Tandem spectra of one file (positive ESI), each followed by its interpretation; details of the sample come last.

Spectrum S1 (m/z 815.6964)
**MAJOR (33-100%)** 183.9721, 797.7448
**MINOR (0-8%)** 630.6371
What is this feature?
Best ion formula, uncertain: C47H96N2O6P+. Much of the strong signal is not assigned to this ion. Eluted at 81.3 min.

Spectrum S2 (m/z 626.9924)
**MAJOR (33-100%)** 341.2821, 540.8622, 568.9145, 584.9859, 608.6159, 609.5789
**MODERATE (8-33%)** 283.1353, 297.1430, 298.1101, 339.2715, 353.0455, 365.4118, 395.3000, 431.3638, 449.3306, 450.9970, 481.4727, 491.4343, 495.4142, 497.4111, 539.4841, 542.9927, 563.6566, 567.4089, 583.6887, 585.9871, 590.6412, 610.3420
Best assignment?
Likely inorganic or metal-containing ion. A better scan would help confirm this. Eluted at 81.1 min.

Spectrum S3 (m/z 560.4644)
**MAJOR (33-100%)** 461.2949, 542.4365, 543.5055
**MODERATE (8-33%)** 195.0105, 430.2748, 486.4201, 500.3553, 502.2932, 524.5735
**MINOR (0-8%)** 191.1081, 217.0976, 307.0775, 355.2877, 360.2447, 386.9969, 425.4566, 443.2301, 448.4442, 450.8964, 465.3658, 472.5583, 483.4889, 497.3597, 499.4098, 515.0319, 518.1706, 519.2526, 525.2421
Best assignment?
Best ion formula, uncertain: C35H62NO4+. A better scan would help confirm this. Eluted at 80.3 min.

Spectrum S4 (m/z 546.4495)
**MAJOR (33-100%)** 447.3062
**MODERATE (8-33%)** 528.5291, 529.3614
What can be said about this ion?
Best ion formula, uncertain: C34H60NO4+. A better scan would help confirm this. Much of the strong signal is not assigned to this ion. Eluted at 81.2 min.

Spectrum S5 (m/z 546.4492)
**MAJOR (33-100%)** 447.3334 [C27H45NO4+•]
**MODERATE (8-33%)** 528.3403, 529.3904
Best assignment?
Best ion formula, uncertain: C34H60NO4+. A better scan would help confirm this. Eluted at 82.3 min.

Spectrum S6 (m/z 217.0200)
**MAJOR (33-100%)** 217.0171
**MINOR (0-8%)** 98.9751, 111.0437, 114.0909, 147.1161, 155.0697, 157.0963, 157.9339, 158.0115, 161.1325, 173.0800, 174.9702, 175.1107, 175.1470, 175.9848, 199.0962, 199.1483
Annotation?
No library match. No confident formula. Eluted at 82.1 min.

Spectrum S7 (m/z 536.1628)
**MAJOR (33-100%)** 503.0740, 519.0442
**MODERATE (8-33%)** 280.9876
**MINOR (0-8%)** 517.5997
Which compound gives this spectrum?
Likely siloxane background ion. A better scan would help confirm this. Eluted at 80.5 min.

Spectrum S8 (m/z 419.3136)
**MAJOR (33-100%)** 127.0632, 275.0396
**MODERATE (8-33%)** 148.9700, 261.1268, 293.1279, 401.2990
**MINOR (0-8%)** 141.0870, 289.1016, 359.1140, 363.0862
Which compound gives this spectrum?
Best ion formula, uncertain: C26H43O4+. Much of the strong signal is not assigned to this ion. Eluted at 81.9 min.

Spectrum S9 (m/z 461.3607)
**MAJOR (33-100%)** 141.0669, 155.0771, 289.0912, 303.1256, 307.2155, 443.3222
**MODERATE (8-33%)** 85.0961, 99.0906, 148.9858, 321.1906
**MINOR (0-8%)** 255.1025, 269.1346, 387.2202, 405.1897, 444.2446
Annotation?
Composition C29H49O4+; not identified further. A better scan would help confirm this. Much of the strong signal is not assigned to this ion. Eluted at 81.6 min.

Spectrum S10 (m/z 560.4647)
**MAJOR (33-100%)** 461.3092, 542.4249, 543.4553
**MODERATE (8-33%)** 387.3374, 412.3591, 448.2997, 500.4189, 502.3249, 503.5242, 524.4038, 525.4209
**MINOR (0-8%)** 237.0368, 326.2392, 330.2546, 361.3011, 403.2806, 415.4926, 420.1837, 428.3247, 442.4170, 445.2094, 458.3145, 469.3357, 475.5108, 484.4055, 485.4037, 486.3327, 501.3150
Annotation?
Best ion formula, uncertain: C35H62NO4+. A better scan would help confirm this. Much of the strong signal is not assigned to this ion. Eluted at 82.4 min.

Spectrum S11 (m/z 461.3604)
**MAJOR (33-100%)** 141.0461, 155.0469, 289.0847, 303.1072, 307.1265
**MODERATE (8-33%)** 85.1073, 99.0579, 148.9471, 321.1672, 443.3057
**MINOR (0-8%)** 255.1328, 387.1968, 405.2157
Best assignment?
Composition C29H49O4+; not identified further. A better scan would help confirm this. Much of the strong signal is not assigned to this ion. Eluted at 80.6 min.

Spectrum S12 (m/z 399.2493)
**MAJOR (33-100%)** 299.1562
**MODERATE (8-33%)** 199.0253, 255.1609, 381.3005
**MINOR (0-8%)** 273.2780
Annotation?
Composition C18H40O7P+; not identified further. A better scan would help confirm this. Much of the strong signal is not assigned to this ion. Eluted at 81.6 min.

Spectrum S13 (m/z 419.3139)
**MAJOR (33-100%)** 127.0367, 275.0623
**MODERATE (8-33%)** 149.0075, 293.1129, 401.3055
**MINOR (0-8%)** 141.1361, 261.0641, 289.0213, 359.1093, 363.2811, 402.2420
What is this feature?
Best ion formula, uncertain: C26H43O4+. Much of the strong signal is not assigned to this ion. Eluted at 80.9 min.

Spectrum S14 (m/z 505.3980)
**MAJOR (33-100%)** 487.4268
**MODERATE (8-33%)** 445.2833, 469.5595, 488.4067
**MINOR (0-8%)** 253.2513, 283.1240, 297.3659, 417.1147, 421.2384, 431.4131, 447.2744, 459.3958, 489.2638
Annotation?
Best ion formula, uncertain: C30H53N2O4+. A better scan would help confirm this. Much of the strong signal is not assigned to this ion. Eluted at 80.2 min.

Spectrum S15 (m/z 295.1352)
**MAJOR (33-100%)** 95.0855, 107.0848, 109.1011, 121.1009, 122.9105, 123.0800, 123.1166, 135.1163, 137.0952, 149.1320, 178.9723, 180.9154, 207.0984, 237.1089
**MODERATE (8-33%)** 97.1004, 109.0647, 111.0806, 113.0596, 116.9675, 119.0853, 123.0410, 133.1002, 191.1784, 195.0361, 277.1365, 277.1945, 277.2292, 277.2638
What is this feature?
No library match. No confident formula. Fragments with one fitting formula: 149.1320 C11H17+, 135.1163 C10H15+, 133.1002 C10H13+, 123.1166 C9H15+, 123.0800 C8H11O+, 121.1009 C9H13+, 119.0853 C9H11+, 113.0596 C6H9O2+, 111.0806 C7H11O+, 109.1011 C8H13+, 109.0647 C7H9O+, 107.0848 C8H11+, 97.1004 C7H13+, 95.0855 C7H11+. Eluted at 80.3 min.

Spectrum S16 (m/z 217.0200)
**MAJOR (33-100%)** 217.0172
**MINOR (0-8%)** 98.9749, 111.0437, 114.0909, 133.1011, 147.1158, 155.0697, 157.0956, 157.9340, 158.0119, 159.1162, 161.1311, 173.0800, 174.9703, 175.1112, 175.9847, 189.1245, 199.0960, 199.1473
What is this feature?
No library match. No confident formula. Eluted at 81.1 min.

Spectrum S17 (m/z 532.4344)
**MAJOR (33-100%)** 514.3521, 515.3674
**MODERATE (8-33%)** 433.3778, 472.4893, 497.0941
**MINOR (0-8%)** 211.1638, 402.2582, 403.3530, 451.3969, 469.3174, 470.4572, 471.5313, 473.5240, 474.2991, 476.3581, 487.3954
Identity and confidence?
Best ion formula, uncertain: C33H58NO4+. A better scan would help confirm this. Much of the strong signal is not assigned to this ion. Eluted at 80.9 min.

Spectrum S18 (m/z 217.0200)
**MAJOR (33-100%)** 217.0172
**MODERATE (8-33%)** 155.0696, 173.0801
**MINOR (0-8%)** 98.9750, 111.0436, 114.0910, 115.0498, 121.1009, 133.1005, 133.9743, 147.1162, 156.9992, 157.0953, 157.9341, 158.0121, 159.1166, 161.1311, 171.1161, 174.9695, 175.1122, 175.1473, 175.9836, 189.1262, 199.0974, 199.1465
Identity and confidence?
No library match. No confident formula. Eluted at 80.1 min.

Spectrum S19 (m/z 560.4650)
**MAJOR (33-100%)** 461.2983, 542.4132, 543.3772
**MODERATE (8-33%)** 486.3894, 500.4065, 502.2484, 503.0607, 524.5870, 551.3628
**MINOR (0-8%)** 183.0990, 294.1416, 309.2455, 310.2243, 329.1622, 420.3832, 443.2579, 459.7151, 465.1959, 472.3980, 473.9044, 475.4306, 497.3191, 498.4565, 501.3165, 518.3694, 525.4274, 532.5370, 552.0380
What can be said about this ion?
Best ion formula, uncertain: C35H62NO4+. A better scan would help confirm this. Much of the strong signal is not assigned to this ion. Eluted at 81.3 min.

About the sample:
Species: Mus musculus
Mass spectrometer: LTQ Orbitrap Velos
Study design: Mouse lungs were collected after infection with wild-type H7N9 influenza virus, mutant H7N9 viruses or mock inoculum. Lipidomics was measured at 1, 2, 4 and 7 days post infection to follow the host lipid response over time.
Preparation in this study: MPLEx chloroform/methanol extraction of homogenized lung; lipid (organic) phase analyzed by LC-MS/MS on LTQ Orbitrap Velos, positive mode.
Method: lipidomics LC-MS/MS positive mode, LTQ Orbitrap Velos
Time: 2 days
Material: lung
Study: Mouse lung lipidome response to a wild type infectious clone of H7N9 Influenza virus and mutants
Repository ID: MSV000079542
